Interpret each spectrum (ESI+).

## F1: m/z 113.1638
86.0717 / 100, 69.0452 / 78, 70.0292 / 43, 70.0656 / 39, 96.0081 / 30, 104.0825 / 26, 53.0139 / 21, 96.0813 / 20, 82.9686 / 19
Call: Formula: undetermined. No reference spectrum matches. Retention 1.8 min. CE 57.

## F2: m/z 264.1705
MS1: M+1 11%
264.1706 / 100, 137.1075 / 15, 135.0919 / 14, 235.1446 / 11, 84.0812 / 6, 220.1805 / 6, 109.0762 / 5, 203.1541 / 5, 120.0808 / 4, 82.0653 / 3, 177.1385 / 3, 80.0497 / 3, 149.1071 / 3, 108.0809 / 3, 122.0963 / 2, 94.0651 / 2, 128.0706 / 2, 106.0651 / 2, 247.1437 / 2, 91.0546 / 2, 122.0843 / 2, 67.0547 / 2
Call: C14H22N3O2+; most likely C14H21N3O2 as [M+H]+. No structure assigned. Confidence 0.77. Retention 2.0 min. CE 57.
Peaks:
m/z 67.0547 C5H7+
m/z 80.0497 C5H6N+
m/z 82.0653 C5H8N+
m/z 84.0812 C5H10N+
m/z 91.0546 C7H7+
m/z 94.0651 C6H8N+
m/z 106.0651 C7H8N+
m/z 108.0809 C7H10N+
m/z 109.0762 C6H9N2+
m/z 120.0808 C8H10N+
m/z 122.0843 C7H10N2+•
m/z 122.0963 C8H12N+
m/z 128.0706 C6H10NO2+
m/z 135.0919 C8H11N2+
m/z 137.1075 C8H13N2+
m/z 149.1071 C9H13N2+
m/z 177.1385 C11H17N2+ (loss of C3H5NO2)
m/z 203.1541 C13H19N2+ (loss of CH3NO2)
m/z 220.1805 C13H22N3+ (loss of CO2)
m/z 235.1446 C13H19N2O2+ (loss of CH3N)
m/z 264.1706 C14H22N3O2+ (precursor)

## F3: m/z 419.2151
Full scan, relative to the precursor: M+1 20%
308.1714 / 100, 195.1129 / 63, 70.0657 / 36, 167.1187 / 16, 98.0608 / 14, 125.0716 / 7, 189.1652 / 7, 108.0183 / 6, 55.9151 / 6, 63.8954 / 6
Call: By mass alone: 167.1187 C9H15N2O+, 125.0716 C6H9N2O+, 70.0657 C4H8N+. Often a marker: 70.0657 (proline immonium); isomers are possible. Formula: undetermined. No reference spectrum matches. Retention 2.0 min. CE 57.

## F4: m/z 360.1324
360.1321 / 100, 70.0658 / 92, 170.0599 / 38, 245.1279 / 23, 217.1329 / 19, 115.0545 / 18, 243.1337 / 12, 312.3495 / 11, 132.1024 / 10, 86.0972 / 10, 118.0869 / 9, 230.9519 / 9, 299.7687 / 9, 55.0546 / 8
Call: [M+K]+ of C16H23N3O4; a weak lead is Val-Phe-Gly, CC(C)C(N)C(=O)NC(Cc1ccccc1)C(=O)NCC(=O)O or something close to it. Class: Polypeptides. This ion alone may not settle the call. Confidence 0.61. Retention 2.4 min. CE 57.
Peaks:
m/z 55.0546 C4H7+
m/z 70.0658 C4H8N+
m/z 86.0972 C5H12N+
m/z 115.0545 C9H7+
m/z 118.0869 C5H12NO2+
m/z 132.1024 C6H14NO2+
m/z 170.0599 C11H8NO+
m/z 243.1337 C11H19N2O4+
m/z 360.1321 C16H23KN3O4+ (precursor)

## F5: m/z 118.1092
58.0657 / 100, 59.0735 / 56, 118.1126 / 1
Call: Reads as multiply charged ion. This ion alone may not settle the call. Confidence 0.90. The spectrum may be mixed. Retention 2.4 min. CE 57.

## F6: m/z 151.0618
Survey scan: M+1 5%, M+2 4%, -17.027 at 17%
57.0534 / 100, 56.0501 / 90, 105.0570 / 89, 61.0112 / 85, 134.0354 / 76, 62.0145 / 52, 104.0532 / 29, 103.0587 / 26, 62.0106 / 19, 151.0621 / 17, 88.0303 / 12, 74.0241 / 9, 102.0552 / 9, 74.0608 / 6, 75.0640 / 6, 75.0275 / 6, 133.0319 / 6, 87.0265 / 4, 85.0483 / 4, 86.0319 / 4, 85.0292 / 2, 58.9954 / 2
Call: The ion is C5H12NO2S+. What was isolated is the M+1 isotope of that ion. Retention 2.4 min. CE 57.

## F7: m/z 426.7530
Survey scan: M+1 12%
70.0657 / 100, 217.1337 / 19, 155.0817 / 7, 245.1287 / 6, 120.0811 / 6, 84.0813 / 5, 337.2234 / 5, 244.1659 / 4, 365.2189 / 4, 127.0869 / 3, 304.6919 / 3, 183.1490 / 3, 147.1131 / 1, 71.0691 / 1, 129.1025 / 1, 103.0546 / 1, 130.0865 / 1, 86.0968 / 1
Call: Reads as multiply charged ion. This ion alone may not settle the call. Confidence 0.90. Retention 2.7 min. CE 57.

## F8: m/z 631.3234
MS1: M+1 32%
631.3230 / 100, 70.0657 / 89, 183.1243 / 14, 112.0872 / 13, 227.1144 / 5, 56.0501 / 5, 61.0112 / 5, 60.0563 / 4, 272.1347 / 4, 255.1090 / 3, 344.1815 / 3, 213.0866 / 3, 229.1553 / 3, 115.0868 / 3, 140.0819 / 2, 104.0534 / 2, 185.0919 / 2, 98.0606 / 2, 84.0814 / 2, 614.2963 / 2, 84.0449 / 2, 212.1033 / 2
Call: By mass alone: 112.0872 C5H10N3+, 70.0657 C4H8N+, 56.0501 C3H6N+. Often a marker: 70.0657 (proline immonium); isomers are possible. Formula: undetermined. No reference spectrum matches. Retention 2.8 min. CE 57.

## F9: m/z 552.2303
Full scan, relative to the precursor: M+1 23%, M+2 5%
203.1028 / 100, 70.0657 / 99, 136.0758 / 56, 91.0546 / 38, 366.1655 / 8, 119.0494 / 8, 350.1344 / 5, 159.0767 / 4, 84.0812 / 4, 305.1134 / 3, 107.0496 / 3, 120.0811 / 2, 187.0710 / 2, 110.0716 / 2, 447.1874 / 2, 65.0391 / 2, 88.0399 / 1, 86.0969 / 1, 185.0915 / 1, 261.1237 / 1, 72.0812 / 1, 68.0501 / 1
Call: [M+H]+ of C24H33N5O10; a weak lead is CC(NC(=O)C(N)CC(=O)O)C(=O)NC(Cc1ccc(O)cc1)C(=O)N1CCCC1C(=O)NC(CO)C(=O)O or something close to it. Class: Polypeptides. Confidence 0.52. Retention 2.9 min. CE 57.
Candidates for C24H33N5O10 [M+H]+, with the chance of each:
CC(NC(=O)C(N)CC(=O)O)C(=O)NC(Cc1ccc(O)cc1)C(=O)N1CCCC1C(=O)NC(CO)C(=O)O (24%)
NCC(=O)NC(CCC(=O)O)C(=O)NC(Cc1ccc(O)cc1)C(=O)N1CCCC1C(=O)NC(CO)C(=O)O (in silico) (3%)
something else (73%)
Peaks:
m/z 70.0657 C4H8N+
m/z 91.0546 C7H7+
m/z 119.0494 C8H7O+
m/z 136.0758 C8H10NO+
m/z 159.0767 C6H11N2O3+
m/z 203.1028 C8H15N2O4+

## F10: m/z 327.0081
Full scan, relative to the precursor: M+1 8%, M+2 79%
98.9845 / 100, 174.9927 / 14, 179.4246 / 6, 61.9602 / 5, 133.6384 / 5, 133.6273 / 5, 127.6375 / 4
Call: Ion formula probably C9H19Cl3O4P+. Class: Organic phosphoric acids and derivatives. Confidence 0.63. Retention 3.7 min. CE 57.
Candidates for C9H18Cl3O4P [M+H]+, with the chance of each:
Tris(2-chloropropyl) phosphate, CC(Cl)COP(=O)(OCC(C)Cl)OCC(C)Cl (38%)
Tris(1-chloro-2-propyl)phosphate, CC(CCl)OP(=O)(OC(C)CCl)OC(C)CCl (7%)
something else (55%)

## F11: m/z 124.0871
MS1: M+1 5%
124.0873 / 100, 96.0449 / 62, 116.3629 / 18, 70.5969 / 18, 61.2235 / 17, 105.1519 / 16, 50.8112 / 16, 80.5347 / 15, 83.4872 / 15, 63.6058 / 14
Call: The ion is C6H10N3+. This scan alone may not settle the call. Much of the strong signal is not assigned to this ion. Retention 3.8 min. CE 57.

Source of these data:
Mass spectrometer: Thermo Q Exactive HF hybrid Orbitrap
Medium: Brain Heart Infusion
Material: bacterial growth medium
Run type: medium control
Dose: 20 µM
Sample metadata: chromatography: HILIC; ACQUITY UPLC BEH Amide (150 x 2.1mm,1.7um); factor: Amoxapine
Study: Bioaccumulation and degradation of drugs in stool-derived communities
